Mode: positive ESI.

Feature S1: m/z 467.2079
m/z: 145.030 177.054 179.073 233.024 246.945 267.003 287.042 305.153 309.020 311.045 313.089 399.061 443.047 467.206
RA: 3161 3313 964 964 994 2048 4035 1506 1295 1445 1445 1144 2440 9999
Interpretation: Composition C18H36NaO12+; not identified further. Another ion of the same compound would help confirm this. Eluted at 93 s.

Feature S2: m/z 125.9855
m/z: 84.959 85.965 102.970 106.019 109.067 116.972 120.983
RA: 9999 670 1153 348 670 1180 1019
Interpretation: Likely calcium adduct ion: CaC3H4NO2+. Eluted at 95 s.

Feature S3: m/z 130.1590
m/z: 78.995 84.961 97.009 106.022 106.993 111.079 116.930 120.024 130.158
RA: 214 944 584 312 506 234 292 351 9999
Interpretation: Ion formula probably C8H20N+. Eluted at 97 s.

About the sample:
Source: Citrus sinensis
Acquired on: maXis 4G
Preparation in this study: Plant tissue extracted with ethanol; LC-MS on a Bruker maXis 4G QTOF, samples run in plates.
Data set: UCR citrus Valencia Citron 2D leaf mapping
